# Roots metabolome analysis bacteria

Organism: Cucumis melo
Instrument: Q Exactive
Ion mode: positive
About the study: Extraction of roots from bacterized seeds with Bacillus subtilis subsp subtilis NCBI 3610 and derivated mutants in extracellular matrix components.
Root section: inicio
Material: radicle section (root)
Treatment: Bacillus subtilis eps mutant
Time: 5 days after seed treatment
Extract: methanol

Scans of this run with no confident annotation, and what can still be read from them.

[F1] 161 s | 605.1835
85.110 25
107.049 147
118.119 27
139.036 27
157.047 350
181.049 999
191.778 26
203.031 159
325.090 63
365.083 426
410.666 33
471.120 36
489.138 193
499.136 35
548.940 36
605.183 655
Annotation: Ion formula probably C27H34NaO14+.
Fragment ions: m/z 107.049 C7H7O+; m/z 157.047 C5H10NaO4+; m/z 181.049 C9H9O4+; m/z 203.031 C9H8NaO4+; m/z 365.083 C15H18NaO9+; m/z 605.183 C27H34NaO14+ (precursor)

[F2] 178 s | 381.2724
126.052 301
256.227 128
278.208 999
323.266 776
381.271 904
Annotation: Ion formula probably C19H38N2NaO4+.
Fragment ions: m/z 126.052 C4H9NNaO2+; m/z 256.227 C15H30NO2+ (loss of C4H8NNaO2); m/z 278.208 C15H29NNaO2+ (loss of C4H9NO2); m/z 323.266 C17H36N2NaO2+ (loss of C2H2O2); m/z 381.271 C19H38N2NaO4+ (precursor)

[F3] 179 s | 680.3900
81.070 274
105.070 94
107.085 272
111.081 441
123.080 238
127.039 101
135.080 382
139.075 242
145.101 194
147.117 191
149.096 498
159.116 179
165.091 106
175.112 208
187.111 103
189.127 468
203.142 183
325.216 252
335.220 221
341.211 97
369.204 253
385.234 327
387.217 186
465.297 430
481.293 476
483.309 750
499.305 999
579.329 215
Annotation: Fragments with one fitting formula: 159.116 C12H15+, 149.096 C10H13O+, 147.117 C11H15+, 145.101 C11H13+, 135.080 C9H11O+, 127.039 C6H7O3+, 123.080 C8H11O+, 111.081 C7H11O+, 107.085 C8H11+, 105.070 C8H9+, 81.070 C6H9+. Ranked ion formulas (unconfirmed): C36H59NO9P+ (100% of fragment height).

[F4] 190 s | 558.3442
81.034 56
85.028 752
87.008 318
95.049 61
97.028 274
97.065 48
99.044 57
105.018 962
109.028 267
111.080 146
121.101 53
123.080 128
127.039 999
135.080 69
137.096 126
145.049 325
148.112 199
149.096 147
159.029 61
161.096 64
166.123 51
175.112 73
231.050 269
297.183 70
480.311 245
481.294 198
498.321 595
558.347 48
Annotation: Ranked ion formulas (unconfirmed): C32H48NO7+ (100% of fragment height). If right, neutral C32H47NO7, [M+H]+. If C32H48NO7+: main product ions: 498.321 C30H44NO5+, 481.294 C30H41O5+, 480.311 C30H42NO4+, 297.183 C20H25O2+, 231.050 C9H11O7+, 175.112 C12H15O+, 166.123 C10H16NO+, 161.096 C11H13O+, 159.029 C6H7O5+, 149.096 C10H13O+, 148.112 C10H14N+, 145.049 C6H9O4+, 137.096 C9H13O+, 135.080 C9H11O+, 127.039 C6H7O3+, 123.080 C8H11O+, 121.101 C9H13+, 111.080 C7H11O+, 109.028 C6H5O2+, 105.018 C3H5O4+, 99.044 C5H7O2+, 97.065 C6H9O+, 97.028 C5H5O2+, 95.049 C6H7O+, 87.008 C3H3O3+, 85.028 C4H5O2+, 81.034 C5H5O+.

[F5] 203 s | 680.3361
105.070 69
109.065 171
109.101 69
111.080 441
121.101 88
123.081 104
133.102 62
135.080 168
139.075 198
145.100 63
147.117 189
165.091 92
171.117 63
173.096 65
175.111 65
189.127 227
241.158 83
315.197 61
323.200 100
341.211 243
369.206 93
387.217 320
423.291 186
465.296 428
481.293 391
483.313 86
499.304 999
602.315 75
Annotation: Fragments with one fitting formula: 171.117 C13H15+, 147.117 C11H15+, 145.100 C11H13+, 133.102 C10H13+, 123.081 C8H11O+, 121.101 C9H13+, 111.080 C7H11O+, 109.101 C8H13+, 109.065 C7H9O+, 105.070 C8H9+.

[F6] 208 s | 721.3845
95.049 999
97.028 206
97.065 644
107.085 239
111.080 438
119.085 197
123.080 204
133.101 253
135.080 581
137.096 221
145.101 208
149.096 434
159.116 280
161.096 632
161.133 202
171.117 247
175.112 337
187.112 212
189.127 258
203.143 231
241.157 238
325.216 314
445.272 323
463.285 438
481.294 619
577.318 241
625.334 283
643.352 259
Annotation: Fragments with one fitting formula: 171.117 C13H15+, 161.133 C12H17+, 159.116 C12H15+, 149.096 C10H13O+, 145.101 C11H13+, 137.096 C9H13O+, 135.080 C9H11O+, 133.101 C10H13+, 123.080 C8H11O+, 119.085 C9H11+, 111.080 C7H11O+, 107.085 C8H11+, 97.065 C6H9O+, 97.028 C5H5O2+, 95.049 C6H7O+.

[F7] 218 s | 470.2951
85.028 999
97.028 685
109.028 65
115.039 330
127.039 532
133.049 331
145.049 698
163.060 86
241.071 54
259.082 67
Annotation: Ion C21H44NO10+, likely [M+NH4]+ of C21H40O10; structure open. Class: Fatty Acyls.
Fragment ions: m/z 85.028 C4H5O2+; m/z 97.028 C5H5O2+; m/z 109.028 C6H5O2+; m/z 115.039 C5H7O3+; m/z 127.039 C6H7O3+; m/z 133.049 C5H9O4+; m/z 145.049 C6H9O4+; m/z 163.060 C6H11O5+; m/z 241.071 C11H13O6+

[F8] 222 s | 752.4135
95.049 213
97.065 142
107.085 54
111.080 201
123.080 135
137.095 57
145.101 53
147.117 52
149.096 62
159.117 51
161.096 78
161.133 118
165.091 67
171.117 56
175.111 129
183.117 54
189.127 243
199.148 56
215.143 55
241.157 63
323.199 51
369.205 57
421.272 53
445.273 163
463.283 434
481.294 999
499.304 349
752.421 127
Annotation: Fragments with one fitting formula: 171.117 C13H15+, 161.133 C12H17+, 159.117 C12H15+, 149.096 C10H13O+, 147.117 C11H15+, 145.101 C11H13+, 123.080 C8H11O+, 111.080 C7H11O+, 107.085 C8H11+, 97.065 C6H9O+, 95.049 C6H7O+. Ranked ion formulas (unconfirmed): C39H63NO11P+ (100% of fragment height).

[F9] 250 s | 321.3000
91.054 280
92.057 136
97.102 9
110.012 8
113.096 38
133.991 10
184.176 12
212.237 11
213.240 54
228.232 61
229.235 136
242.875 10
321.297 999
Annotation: Fragments with one fitting formula: 113.096 C7H13O+, 91.054 C7H7+. Often a marker: 91.054 (benzyl or tropylium); isomers are possible.

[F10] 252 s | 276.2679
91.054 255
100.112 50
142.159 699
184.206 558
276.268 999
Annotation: [M]+ of C19H34N; best candidate, uncertain: Benzyl-tributylammonium, CCCC[N+](CCCC)(CCCC)Cc1ccccc1. Class: Benzene and substituted derivatives.
Structure candidates for C19H34N [M]+, most likely first: Benzyl-tributylammonium, CCCC[N+](CCCC)(CCCC)Cc1ccccc1 59%; other 41%
Fragment ions: m/z 91.054 C7H7+ (loss of C12H27N); m/z 100.112 C6H14N+ (loss of C13H20); m/z 142.159 C9H20N+ (loss of C10H14); m/z 184.206 C12H26N+ (loss of C7H8); m/z 276.268 C19H34N+ (precursor)

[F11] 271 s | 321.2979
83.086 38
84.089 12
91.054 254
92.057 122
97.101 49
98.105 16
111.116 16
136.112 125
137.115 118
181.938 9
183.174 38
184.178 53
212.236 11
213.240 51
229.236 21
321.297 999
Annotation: Ion formula C21H38NO+; adduct and structure open. Class: Benzene and substituted derivatives. The selected precursor is its M+1 isotope peak.

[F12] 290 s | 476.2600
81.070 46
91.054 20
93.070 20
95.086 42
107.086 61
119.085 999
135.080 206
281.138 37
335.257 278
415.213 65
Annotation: Fragments with one fitting formula: 135.080 C9H11O+, 119.085 C9H11+, 107.086 C8H11+. Ranked ion formulas (unconfirmed): C21H38N3O9+ (87% of fragment height).

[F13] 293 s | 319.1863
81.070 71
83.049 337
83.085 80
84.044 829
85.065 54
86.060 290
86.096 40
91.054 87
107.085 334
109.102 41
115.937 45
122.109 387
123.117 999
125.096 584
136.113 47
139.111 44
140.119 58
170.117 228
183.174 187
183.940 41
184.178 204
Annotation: Ion C14H27N2O6+, likely [M+NH4]+ of C14H23NO6; structure open. Class: Fatty Acyls. Another ion of the same compound would help confirm this.
Fragment ions: m/z 81.070 C6H9+; m/z 83.049 C5H7O+; m/z 83.085 C6H11+; m/z 84.044 C4H6NO+; m/z 85.065 C5H9O+; m/z 86.060 C4H8NO+; m/z 91.054 C7H7+; m/z 107.085 C8H11+; m/z 109.102 C8H13+; m/z 123.117 C9H15+ (loss of C5H12N2O6); m/z 125.096 C8H13O+ (loss of C6H14N2O5); m/z 136.113 C9H14N+ (loss of C5H13NO6); m/z 139.111 C9H15O+ (loss of C5H12N2O5); m/z 170.117 C9H16NO2+ (loss of C5H11NO4); m/z 183.174 C12H23O+ (loss of C2H4N2O5)

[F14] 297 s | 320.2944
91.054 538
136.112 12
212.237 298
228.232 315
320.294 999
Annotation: Ion C21H38NO+, likely [M]+ of C21H38NO; structure open. Class: Benzene and substituted derivatives.
Structure candidates for C21H38NO [M]+, most likely first: benzyl-(12-hydroxydodecyl)-dimethylazanium, C[N+](C)(CCCCCCCCCCCCO)Cc1ccccc1 30%; benzyl-(2-hydroxydodecyl)-dimethylazanium, CCCCCCCCCCC(O)C[N+](C)(C)Cc1ccccc1 12%; benzyl-(11-hydroxydodecyl)-dimethylazanium, CC(O)CCCCCCCCCC[N+](C)(C)Cc1ccccc1 10%; other 48%
Fragment ions: m/z 91.054 C7H7+; m/z 212.237 C14H30N+ (loss of C7H8O); m/z 228.232 C14H30NO+ (loss of C7H8); m/z 320.294 C21H38NO+ (precursor)

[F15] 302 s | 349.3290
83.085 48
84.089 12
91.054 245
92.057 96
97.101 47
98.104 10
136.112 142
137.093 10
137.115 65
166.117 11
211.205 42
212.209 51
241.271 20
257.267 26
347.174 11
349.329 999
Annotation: Ion formula probably C23H42NO+. The selected precursor is its M+1 isotope peak.

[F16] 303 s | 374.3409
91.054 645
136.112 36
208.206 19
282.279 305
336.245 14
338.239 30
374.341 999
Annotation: Ion C25H44NO+, likely [M]+ of C25H44NO; structure open. Class: Benzene and substituted derivatives.
Structure candidates for C25H44NO [M]+, most likely first: benzyl-hexadecanoyl-dimethylazanium, CCCCCCCCCCCCCCCC(=O)[N+](C)(C)Cc1ccccc1 49%; CC(=O)CCCCCCCCCCCCCC[N+](C)(C)Cc1ccccc1 (in silico) 4%; other 47%
Fragment ions: m/z 91.054 C7H7+; m/z 136.112 C9H14N+; m/z 282.279 C18H36NO+ (loss of C7H8); m/z 374.341 C25H44NO+ (precursor)

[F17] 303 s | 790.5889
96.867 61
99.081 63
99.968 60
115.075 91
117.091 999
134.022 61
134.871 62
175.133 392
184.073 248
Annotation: [M+NH4]+ of C39H80O14, probably CC(O)COC(C)COC(C)COC(C)COC(C)COC(C)COC(C)COC(C)COC(C)COC(C)COC(C)COC(C)COC(C)CO. Class: Organooxygen compounds.
Structure candidates for C39H80O14 [M+NH4]+, most likely first: CC(O)COC(C)COC(C)COC(C)COC(C)COC(C)COC(C)COC(C)COC(C)COC(C)COC(C)COC(C)COC(C)CO 72%; other 28%
Fragment ions: m/z 99.081 C6H11O+; m/z 115.075 C6H11O2+; m/z 117.091 C6H13O2+; m/z 175.133 C9H19O3+; m/z 184.073 C9H12O4+•

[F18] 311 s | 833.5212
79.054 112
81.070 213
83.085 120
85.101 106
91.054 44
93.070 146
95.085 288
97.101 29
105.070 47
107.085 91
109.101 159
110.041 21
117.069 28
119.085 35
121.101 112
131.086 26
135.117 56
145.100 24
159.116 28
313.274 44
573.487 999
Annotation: A weak lead: PI 34:3, C43H77O13P, [M+H]+.
Fragment ions: m/z 79.054 C6H7+; m/z 81.070 C6H9+; m/z 83.085 C6H11+; m/z 85.101 C6H13+; m/z 91.054 C7H7+; m/z 93.070 C7H9+; m/z 95.085 C7H11+; m/z 105.070 C8H9+; m/z 107.085 C8H11+; m/z 109.101 C8H13+; m/z 121.101 C9H13+; m/z 135.117 C10H15+; m/z 313.274 C19H37O3+; m/z 573.487 C37H65O4+

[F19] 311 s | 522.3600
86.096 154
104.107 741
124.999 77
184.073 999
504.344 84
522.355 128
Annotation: Fragments with one fitting formula: 104.107 C5H14NO+, 86.096 C5H12N+. Often a marker: 104.107 (choline); isomers are possible.
